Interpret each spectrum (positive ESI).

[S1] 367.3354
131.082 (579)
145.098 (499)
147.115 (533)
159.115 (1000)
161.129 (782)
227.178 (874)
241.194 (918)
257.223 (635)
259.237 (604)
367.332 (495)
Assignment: Composition C27H43+; not identified further. Some main peaks are unassigned, so the spectrum may be mixed.

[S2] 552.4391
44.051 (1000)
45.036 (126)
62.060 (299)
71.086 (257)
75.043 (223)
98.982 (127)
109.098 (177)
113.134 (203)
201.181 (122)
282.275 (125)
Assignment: Low-mass fragments fit 71.086 C5H11+, 62.060 C2H8NO+.

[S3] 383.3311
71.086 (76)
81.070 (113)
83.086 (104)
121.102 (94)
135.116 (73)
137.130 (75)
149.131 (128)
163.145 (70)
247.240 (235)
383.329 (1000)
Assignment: Composition C27H43O+; not identified further.

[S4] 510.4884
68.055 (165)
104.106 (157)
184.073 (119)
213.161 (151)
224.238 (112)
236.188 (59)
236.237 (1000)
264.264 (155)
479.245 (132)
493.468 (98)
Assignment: A weak lead: Cer 32:1;O2, C32H63NO3, [M+H]+. Estimated probability 0.52.
Fragment ions: 104.106 C5H14NO+; 236.237 C16H30N+

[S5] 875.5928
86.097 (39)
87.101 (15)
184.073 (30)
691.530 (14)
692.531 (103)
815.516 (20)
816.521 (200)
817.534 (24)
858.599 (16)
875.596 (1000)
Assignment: Losses from the precursor: C3H9N to 816.521. Low-mass fragments fit 86.097 C5H12N+.

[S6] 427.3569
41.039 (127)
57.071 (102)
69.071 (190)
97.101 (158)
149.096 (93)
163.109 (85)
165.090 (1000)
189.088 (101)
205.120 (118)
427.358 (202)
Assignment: C29H47O2+; most likely C29H46O2 as [M+H]+. No structure assigned. Likely class: Prenol lipids. Estimated probability 0.75.
Fragment ions: 41.039 C3H5+; 57.071 C4H9+; 69.071 C5H9+; 97.101 C7H13+; 149.096 C10H13O+; 165.090 C10H13O2+; 427.358 precursor
Ranked candidates for C29H46O2 [M+H]+: 49% CC(C)=CCCC(C)=CCCC(C)CCCC1(C)CCc2c(C)c(O)c(C)c(C)c2O1; 51% something else

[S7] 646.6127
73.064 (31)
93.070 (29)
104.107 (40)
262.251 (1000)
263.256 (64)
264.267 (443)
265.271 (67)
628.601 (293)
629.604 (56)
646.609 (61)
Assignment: Tentative composition C42H80NO3+. This spectrum alone may not be enough to confirm it.

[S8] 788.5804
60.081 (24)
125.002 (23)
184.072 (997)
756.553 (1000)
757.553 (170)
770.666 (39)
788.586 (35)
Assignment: Tentative composition C43H83NO9P+. Estimated probability 0.81.
Fragment ions: 184.072 C5H15NO4P+; 756.553 C42H79NO8P+ loss of CH4O; 788.586 precursor

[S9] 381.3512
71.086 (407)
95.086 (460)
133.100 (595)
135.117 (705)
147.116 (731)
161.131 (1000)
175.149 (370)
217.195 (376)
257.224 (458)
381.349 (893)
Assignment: Low-mass fragments fit 147.116 C11H15+, 135.117 C10H15+, 95.086 C7H11+, 71.086 C5H11+.

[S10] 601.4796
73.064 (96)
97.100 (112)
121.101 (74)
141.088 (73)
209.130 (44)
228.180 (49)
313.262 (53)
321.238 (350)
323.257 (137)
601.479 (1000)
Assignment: Low-mass fragments fit 121.101 C9H13+, 73.064 C4H9O+.

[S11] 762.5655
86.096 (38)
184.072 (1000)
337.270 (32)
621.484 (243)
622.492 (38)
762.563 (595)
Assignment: A weak lead: PC 33:1;O, C41H81NO9P, [M]+. Estimated probability 0.84.
Fragment ions: 184.072 C5H15NO4P+; 621.484 C34H70O7P+ loss of C7H11NO2; 762.563 precursor

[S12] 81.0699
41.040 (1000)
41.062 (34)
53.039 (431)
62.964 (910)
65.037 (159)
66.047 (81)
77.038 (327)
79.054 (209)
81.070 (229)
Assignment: Composition C6H9+; not identified further. May be an in-source fragment.

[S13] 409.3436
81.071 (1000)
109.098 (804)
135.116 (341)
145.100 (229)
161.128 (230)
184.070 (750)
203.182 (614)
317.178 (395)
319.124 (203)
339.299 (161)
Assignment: Low-mass fragments fit 161.128 C7H17N2O2+, 135.116 C10H15+.

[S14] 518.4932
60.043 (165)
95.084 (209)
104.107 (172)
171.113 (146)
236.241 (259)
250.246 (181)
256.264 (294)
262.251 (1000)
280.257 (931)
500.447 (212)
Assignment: C34H64NO2+; most likely C34H65NO3 as [M+H-H2O]+. No structure assigned. Some main peaks are unassigned, so the spectrum may be mixed.

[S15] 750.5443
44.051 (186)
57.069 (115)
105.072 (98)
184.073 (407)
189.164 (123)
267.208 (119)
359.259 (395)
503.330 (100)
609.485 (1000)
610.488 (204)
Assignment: Low-mass fragments fit 57.069 C4H9+.

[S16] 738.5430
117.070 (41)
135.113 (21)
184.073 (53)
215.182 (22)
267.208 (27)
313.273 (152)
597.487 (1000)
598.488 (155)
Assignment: Tentative composition C42H77NO7P+. This spectrum alone may not be enough to confirm it. Estimated probability 0.69.
Fragment ions: 117.070 C9H9+; 184.073 C5H15NO4P+; 313.273 C19H37O3+; 597.487 C39H65O4+ loss of C3H12NO3P

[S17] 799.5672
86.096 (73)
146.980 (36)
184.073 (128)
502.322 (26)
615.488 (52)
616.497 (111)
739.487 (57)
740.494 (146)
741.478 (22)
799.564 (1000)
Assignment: Losses from the precursor: C3H9N to 740.494. Low-mass fragments fit 86.096 C5H12N+.

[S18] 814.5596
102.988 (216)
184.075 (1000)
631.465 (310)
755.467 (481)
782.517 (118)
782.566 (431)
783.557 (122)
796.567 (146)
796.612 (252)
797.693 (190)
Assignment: [M+H-H2O]+ of C44H82NO11P; a weak lead is CCCCCCCCCCCCCCCC(=O)OC(COC(=O)CCCC=CCC1C(O)CC(O)C1C=CC(O)CCCCC)COP(=O)([O-])OCC[N+](C)(C)C or something close to it.

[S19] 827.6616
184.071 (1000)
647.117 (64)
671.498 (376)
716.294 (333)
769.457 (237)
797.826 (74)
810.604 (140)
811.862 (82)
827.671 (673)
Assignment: Tentative composition C47H92N2O7P+.

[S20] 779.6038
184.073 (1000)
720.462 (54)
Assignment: A weak lead: SM 40:5;O2, C45H83N2O6P, [M+H]+. Estimated probability 0.64.
Fragment ions: 184.073 C5H15NO4P+

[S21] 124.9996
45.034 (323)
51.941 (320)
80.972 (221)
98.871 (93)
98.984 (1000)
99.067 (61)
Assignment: Tentative composition C2H6O4P+. This spectrum alone may not be enough to confirm it. Estimated probability 0.83.
Fragment ions: 45.034 C2H5O+ loss of HPO3; 80.972 H2O3P+ loss of C2H4O; 98.984 H4O4P+ loss of C2H2
Ranked candidates: 28% O=P1(O)OCCO1 as [M+H]+; 6% 2-Hydroxyethyl phosphate, O=P(O)(O)OCCO as [M+H-H2O]+; 66% something else

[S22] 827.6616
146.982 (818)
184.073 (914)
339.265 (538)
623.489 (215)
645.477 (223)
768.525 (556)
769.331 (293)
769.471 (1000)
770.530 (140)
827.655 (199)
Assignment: Tentative composition C47H92N2O7P+. Some main peaks are unassigned, so the spectrum may be mixed.

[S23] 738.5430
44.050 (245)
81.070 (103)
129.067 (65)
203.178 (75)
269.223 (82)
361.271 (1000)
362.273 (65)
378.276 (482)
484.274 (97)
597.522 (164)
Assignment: Tentative composition C42H77NO7P+. This spectrum alone may not be enough to confirm it.

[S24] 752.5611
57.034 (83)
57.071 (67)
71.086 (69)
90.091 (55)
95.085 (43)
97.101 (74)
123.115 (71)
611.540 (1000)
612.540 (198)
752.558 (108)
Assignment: Losses from the precursor: C2H8NO4P to 611.540. Low-mass fragments fit 97.101 C7H13+, 90.091 C4H12NO+, 71.086 C5H11+.

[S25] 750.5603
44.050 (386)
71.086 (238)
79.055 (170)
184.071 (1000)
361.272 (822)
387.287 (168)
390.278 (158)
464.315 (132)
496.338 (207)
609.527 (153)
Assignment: Low-mass fragments fit 79.055 C6H7+.

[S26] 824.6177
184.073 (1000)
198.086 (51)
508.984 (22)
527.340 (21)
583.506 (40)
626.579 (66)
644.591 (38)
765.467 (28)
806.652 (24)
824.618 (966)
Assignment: Tentative composition C47H87NO8P+. Estimated probability 0.89.
Fragment ions: 184.073 C5H15NO4P+; 824.618 precursor

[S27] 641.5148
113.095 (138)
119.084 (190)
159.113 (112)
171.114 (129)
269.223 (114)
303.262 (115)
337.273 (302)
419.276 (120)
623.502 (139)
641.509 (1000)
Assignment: Tentative composition C41H69O5+.

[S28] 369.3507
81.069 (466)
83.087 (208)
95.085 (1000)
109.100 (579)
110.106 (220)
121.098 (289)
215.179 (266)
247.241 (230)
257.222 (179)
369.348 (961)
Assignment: Ranked ion formulas (unconfirmed): C27H45+ (score 0.82, explains 49%). If C27H45+: main product ions: 247.241 C18H31+, 215.179 C16H23+, 109.100 C8H13+, 95.085 C7H11+, 81.069 C6H9+.

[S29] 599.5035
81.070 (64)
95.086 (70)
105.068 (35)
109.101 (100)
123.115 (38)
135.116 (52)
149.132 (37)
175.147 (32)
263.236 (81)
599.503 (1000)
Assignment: Tentative composition C39H67O4+. Estimated probability 0.86.
Fragment ions: 81.070 C6H9+; 95.086 C7H11+; 109.101 C8H13+; 135.116 C10H15+; 149.132 C11H17+; 175.147 C13H19+; 263.236 C18H31O+; 599.503 precursor

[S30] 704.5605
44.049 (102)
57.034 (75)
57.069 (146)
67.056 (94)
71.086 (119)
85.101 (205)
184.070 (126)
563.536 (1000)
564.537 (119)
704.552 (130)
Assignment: Composition C39H79NO7P+; not identified further.

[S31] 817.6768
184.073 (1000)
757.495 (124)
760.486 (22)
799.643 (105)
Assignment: Tentative composition C46H94N2O7P+. Estimated probability 0.81.
Fragment ions: 184.073 C5H15NO4P+

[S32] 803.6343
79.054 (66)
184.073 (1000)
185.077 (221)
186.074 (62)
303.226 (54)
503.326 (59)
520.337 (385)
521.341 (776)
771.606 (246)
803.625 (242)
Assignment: Losses from the precursor: CH4O to 771.606. Low-mass fragments fit 79.054 C6H7+.

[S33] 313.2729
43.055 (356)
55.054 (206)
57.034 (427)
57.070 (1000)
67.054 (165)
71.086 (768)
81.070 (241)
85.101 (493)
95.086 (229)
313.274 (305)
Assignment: Likely the lipid MG 16:0 (C19H38O4, [M+H-H2O]+). Estimated probability 0.83.
Fragment ions: 55.054 C4H7+; 57.034 C3H5O+; 57.070 C4H9+; 67.054 C5H7+; 71.086 C5H11+; 81.070 C6H9+; 85.101 C6H13+; 313.274 precursor

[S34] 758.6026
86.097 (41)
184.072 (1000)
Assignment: Tentative composition C43H85NO7P+.
Fragment ions: 184.072 C5H15NO4P+

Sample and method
Species: Homo sapiens
Instrument: 6545 Q-TOF LC/MS
Project: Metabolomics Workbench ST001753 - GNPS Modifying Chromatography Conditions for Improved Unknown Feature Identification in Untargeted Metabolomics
